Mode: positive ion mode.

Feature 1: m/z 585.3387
strong (>30%): 216.1232 [C10H18NO4+] 123.1168 [C9H15+]
medium (5-30%): 585.3374 [C29H49N2O10+ (precursor)] 371.2180 [C18H31N2O6+] 324.2164 [C18H30NO4+] 217.1269 202.1073 [C9H16NO4+] 159.0653 [C7H11O4+] 115.0389 [C5H7O3+] 102.0913 [C5H12NO+] 84.0810 [C5H10N+] 81.0700 [C6H9+]
weak (<5%): 372.2224 242.1385 [C12H20NO4+] 176.0917 145.0489 124.1200 84.0445
What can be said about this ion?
Tentative composition C29H49N2O10+. Confidence 0.58. RT 3.3 min.

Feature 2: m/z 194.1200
strong (>30%): 194.1173 [C11H16NO2+ (precursor)] 135.0441 [C8H7O2+] 89.0598
medium (5-30%): 149.0598 [C9H9O2+] 135.1166 [C10H15+] 133.0856 109.1012 [C8H13+] 95.0855 [C7H11+] 58.0657 [C3H8N+] 57.0703 [C4H9+]
weak (<5%): 177.1634 149.1326 136.0868 107.0858 [C8H11+] 107.0699 107.0491 [C7H7O+] 93.0698 [C7H9+] 81.0701 [C6H9+]
Identity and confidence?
Likely formula C11H15NO2 ([M+H]+, ion C11H16NO2+). Confidence 0.84. RT 3.3 min.

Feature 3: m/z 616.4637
strong (>30%): 117.0910 [C6H13O2+] 59.0496 [C3H7O+]
medium (5-30%): 175.1329 [C9H19O3+] 57.0340 [C3H5O+]
weak (<5%): 233.1741 115.0755 [C6H11O2+]
Which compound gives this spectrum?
[M+NH4]+ of C30H62O11, probably PPG (10), CC(O)COC(C)COC(C)COC(C)COC(C)COC(C)COC(C)COC(C)COC(C)COC(C)CO. Class: Organooxygen compounds. Confidence 0.81. RT 3.5 min.
Possible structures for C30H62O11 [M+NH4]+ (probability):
  PPG (10), CC(O)COC(C)COC(C)COC(C)COC(C)COC(C)COC(C)COC(C)COC(C)COC(C)CO (0.81)
  CC(O)COC(C)COC(C)COC(C)COC(C)COCC(C)OCC(C)OCC(C)OCC(C)OCC(C)O (0.06)
  other (0.13)

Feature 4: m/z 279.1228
strong (>30%): 149.0236 [C8H5O3+] 133.0649 [C9H9O+] 80.9481 57.0704 [C4H9+]
medium (5-30%): 279.1219 [C15H19O5+ (precursor)] 219.0570 213.9225 213.1137 [C11H17O4+] 135.1169 [C10H15+] 129.0547 [C6H9O3+] 121.1013 [C9H13+] 111.0440 [C6H7O2+] 95.0855 [C7H11+] 91.0544 [C7H7+] 90.9765 83.0496 [C5H7O+] 81.0697 [C6H9+] 69.0339 [C4H5O+]
What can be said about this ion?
Likely formula C15H18O5 ([M+H]+, ion C15H19O5+). Confidence 0.84. RT 3.5 min.

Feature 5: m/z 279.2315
strong (>30%): 279.2314 [C18H31O2+ (precursor)] 149.0234 135.1169 [C10H15+] 133.1011 [C10H13+] 113.0961 [C7H13O+] 109.1012 [C8H13+] 107.0853 [C8H11+] 95.0855 [C7H11+] 85.1013 [C6H13+] 81.0700 [C6H9+] 80.9480 67.0546 [C5H7+] 57.0704 [C4H9+]
medium (5-30%): 261.2212 [C18H29O+] 123.1169 [C9H15+] 121.1011 [C9H13+] 93.0700 [C7H9+] 69.0703 [C5H9+]
Best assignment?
Tentatively the lipid FA 18:2;O (C18H32O3, [M+H-H2O]+). Confidence 0.52. RT 3.4 min.

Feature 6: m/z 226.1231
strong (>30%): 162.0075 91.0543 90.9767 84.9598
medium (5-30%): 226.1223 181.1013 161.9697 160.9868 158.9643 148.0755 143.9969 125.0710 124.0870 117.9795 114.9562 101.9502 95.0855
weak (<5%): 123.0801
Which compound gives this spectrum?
Tentative composition C15H16NO+. Some main peaks are unassigned, so the spectrum may be mixed. RT 3.4 min.

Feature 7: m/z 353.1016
strong (>30%): 353.1002 [C18H18NaO6+ (precursor)] 305.1353 183.0266 [C6H8NaO5+]
medium (5-30%): 306.1385 260.1138 230.1402 184.1319 184.0291 123.1167 90.9765 81.0702 [C6H9+]
weak (<5%): 313.1463 281.2657 153.0757 138.1281 124.1115 95.1005 80.9479
What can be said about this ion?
Likely formula C18H18O6 ([M+Na]+, ion C18H18NaO6+). This scan alone may not settle the call. Confidence 0.71. RT 3.3 min.

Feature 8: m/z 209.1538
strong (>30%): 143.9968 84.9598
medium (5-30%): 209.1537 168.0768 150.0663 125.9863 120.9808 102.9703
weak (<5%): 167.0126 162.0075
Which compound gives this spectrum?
The ion is C13H21O2+. This scan alone may not settle the call. Some main peaks are unassigned, so the spectrum may be mixed. RT 3.4 min.

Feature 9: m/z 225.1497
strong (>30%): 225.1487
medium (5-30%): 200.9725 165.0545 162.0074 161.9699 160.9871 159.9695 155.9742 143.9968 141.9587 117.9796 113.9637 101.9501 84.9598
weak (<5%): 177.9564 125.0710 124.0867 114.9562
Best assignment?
The ion is C13H21O3+. This scan alone may not settle the call. RT 3.3 min.

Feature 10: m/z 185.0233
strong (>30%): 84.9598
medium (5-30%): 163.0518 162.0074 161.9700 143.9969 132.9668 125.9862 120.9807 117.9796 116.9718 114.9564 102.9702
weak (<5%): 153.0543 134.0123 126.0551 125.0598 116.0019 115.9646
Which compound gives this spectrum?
Reads as inorganic or metal-containing ion. Confidence 0.80. RT 3.3 min.

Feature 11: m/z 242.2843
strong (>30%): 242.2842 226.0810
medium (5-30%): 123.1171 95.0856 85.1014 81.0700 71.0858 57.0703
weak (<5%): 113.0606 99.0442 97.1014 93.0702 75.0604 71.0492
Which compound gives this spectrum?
The ion is C16H36N+. This scan alone may not settle the call. RT 3.4 min.

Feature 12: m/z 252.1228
strong (>30%): 252.1229 [C13H18NO4+ (precursor)] 224.0919 [C11H14NO4+] 196.0605 [C9H10NO4+]
medium (5-30%): 225.0946 152.0071 81.0701 [C6H9+] 80.9481
weak (<5%): 197.0641 133.1005 [C10H13+] 121.1013 [C9H13+] 116.0013 104.1069 [C5H14NO+] 97.9914 95.0858 [C7H11+] 71.0858 [C5H11+] 71.0493 59.0498 [C3H7O+] 56.9653
Which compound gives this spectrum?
[M+H]+ of C13H17NO4, probably CCOC(=O)c1cc(C(=O)OCC)c(C)nc1C. Confidence 0.73. RT 3.5 min.
Possible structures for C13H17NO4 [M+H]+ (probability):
  CCOC(=O)c1cc(C(=O)OCC)c(C)nc1C (0.73)
  other (0.27)

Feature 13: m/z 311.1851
strong (>30%): 237.1121 [C13H17O4+] 209.1172 [C12H17O3+]
medium (5-30%): 311.1849 [C17H27O5+ (precursor)] 293.1738 [C17H25O4+] 255.1231 [C13H19O5+] 238.1161 210.1209 191.1057 [C12H15O2+] 153.0544 [C8H9O3+] 111.0442 [C6H7O2+] 57.0704 [C4H9+]
weak (<5%): 181.0498 [C9H9O4+]
Which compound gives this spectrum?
Likely formula C17H26O5 ([M+H]+, ion C17H27O5+). Confidence 0.82. RT 3.5 min.

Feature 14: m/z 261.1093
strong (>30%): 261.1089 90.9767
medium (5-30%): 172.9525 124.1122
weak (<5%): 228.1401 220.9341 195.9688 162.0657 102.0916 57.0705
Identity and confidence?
The ion is C13H18NaO4+. This ion alone may not settle the call. Some main peaks are unassigned, so the spectrum may be mixed. RT 3.3 min.

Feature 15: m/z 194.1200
strong (>30%): 194.1172 [C11H16NO2+ (precursor)] 135.0440 [C8H7O2+] 89.0598
medium (5-30%): 133.0857 58.0656 [C3H8N+]
weak (<5%): 176.0821 170.9577 152.0819 136.0868 136.0477 135.1167 [C10H15+] 135.0805 [C9H11O+] 124.0872 109.1010 [C8H13+] 107.0491 [C7H7O+] 95.0490 [C6H7O+] 93.0699 [C7H9+] 59.0496 [C3H7O+]
Which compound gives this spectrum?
Likely formula C11H15NO2 ([M+H]+, ion C11H16NO2+). Confidence 0.79. RT 3.6 min.
Possible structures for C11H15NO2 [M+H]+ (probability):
  Butyl 4-aminobenzoate, CCCCOC(=O)c1ccc(N)cc1 (0.20)
  pentyl pyridine-4-carboxylate, CCCCCOC(=O)c1ccncc1 (0.04)
  other (0.76)

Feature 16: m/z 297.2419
strong (>30%): 279.2317 [C18H31O2+] 250.9386 232.9281 133.0647 [C9H9O+] 95.0855 [C7H11+] 81.0700 [C6H9+] 57.0704 [C4H9+]
medium (5-30%): 204.9334 195.1378 [C12H19O2+] 158.9284 135.1167 [C10H15+] 127.1117 [C8H15O+] 113.0961 [C7H13O+] 109.1012 [C8H13+] 85.1014 [C6H13+] 84.9598 69.0703 [C5H9+] 67.0546 [C5H7+]
Which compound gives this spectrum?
The ion is C18H33O3+. Confidence 1.00. RT 3.4 min.

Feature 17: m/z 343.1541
strong (>30%): 163.0754 [C10H11O2+] 105.0335 [C7H5O+]
medium (5-30%): 164.0788
weak (<5%): 106.0368 89.0596
Best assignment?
[M+H]+ of C20H22O5; best candidate, uncertain: Di(propylene glycol) dibenzoate, CC(COCC(C)OC(=O)c1ccccc1)OC(=O)c1ccccc1. Class: Benzene and substituted derivatives. Confidence 0.61. RT 3.4 min.
Possible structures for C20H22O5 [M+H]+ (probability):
  Di(propylene glycol) dibenzoate, CC(COCC(C)OC(=O)c1ccccc1)OC(=O)c1ccccc1 (0.61)
  2-(2-benzoyloxypropoxy)propyl benzoate, CC(COC(=O)c1ccccc1)OCC(C)OC(=O)c1ccccc1 (0.11)
  3-(3-benzoyloxypropoxy)propyl benzoate, O=C(OCCCOCCCOC(=O)c1ccccc1)c1ccccc1 (0.10)
  2-(1-benzoyloxypropan-2-yloxy)propyl benzoate, CC(COC(=O)c1ccccc1)OC(C)COC(=O)c1ccccc1 (0.09)
  other (0.09)

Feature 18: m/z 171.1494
strong (>30%): 171.1493 [C9H19N2O+ (precursor)] 148.9770 142.1466 130.0611 100.1121 [C6H14N+] 89.0710 [C3H9N2O+] 88.9526 72.0447 [C3H6NO+]
medium (5-30%): 146.9612 130.9664 128.9509 125.9611 113.1073 [C6H13N2+] 106.9632 83.0856 [C6H11+] 72.0810 [C4H10N+] 69.0701 [C5H9+] 55.0548 [C4H7+]
Annotation?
Likely formula C9H18N2O ([M+H]+, ion C9H19N2O+). Confidence 0.89. RT 3.4 min.
Possible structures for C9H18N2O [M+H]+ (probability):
  2-amino-N-cyclohexylpropanamide, CC(N)C(=O)NC1CCCCC1 (0.19)
  1-Cyclohexyl-3-ethylurea, CCNC(=O)NC1CCCCC1 (0.08)
  other (0.73)

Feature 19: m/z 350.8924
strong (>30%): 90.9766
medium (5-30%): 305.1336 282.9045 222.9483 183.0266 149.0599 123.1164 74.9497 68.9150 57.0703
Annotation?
Reads as inorganic or metal-containing ion. This scan alone may not settle the call. Confidence 0.72. RT 3.4 min.

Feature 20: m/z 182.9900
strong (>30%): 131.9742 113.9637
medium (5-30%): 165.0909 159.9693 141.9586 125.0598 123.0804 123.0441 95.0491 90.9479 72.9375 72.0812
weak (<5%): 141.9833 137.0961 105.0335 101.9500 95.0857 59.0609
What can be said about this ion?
Reads as inorganic or metal-containing ion. This scan alone may not settle the call. Confidence 0.78. RT 3.3 min.

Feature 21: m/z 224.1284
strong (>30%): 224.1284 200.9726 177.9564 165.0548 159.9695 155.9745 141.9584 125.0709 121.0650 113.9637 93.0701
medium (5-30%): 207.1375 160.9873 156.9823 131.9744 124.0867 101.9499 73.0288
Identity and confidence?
The ion is C12H18NO3+. This scan alone may not settle the call. Some main peaks are unassigned, so the spectrum may be mixed. RT 3.3 min.

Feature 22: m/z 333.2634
strong (>30%): 279.2313 [C18H31O2+] 149.0598 81.0700 [C6H9+]
medium (5-30%): 280.2347 187.1330 [C10H19O3+] 150.0631 135.1168 [C10H15+] 133.1010 [C10H13+] 127.1117 [C8H15O+] 123.1167 [C9H15+] 121.1011 [C9H13+] 113.0961 [C7H13O+] 109.1012 [C8H13+] 95.0856 [C7H11+] 85.1012 [C6H13+] 69.0702 [C5H9+] 67.0546 [C5H7+] 57.0704 [C4H9+]
Identity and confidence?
The ion is C18H37O5+. Class: Fatty Acyls. Confidence 1.00. RT 3.4 min.

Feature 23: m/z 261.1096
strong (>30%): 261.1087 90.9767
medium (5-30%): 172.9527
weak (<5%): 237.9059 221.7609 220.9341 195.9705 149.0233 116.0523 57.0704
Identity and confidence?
The ion is C13H18NaO4+. This ion alone may not settle the call. Some main peaks are unassigned, so the spectrum may be mixed. RT 3.6 min.

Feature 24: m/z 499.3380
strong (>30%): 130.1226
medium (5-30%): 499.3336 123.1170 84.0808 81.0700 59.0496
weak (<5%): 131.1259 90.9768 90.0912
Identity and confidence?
Small ions: 123.1170 C9H15+, 84.0808 C5H10N+, 81.0700 C6H9+, 59.0496 C3H7O+. Tentative formulas, best first: C26H47N2O7+, score 0.24. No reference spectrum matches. RT 3.3 min.

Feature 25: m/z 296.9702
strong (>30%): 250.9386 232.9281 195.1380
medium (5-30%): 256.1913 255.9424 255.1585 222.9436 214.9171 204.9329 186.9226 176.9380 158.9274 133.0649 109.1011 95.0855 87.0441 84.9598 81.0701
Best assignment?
Reads as inorganic or metal-containing ion. Confidence 0.80. RT 3.3 min.

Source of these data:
Instrument: Q Exactive
Study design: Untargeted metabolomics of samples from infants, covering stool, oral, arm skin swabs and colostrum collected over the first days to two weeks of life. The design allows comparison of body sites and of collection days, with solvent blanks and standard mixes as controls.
Run type: blank
Method: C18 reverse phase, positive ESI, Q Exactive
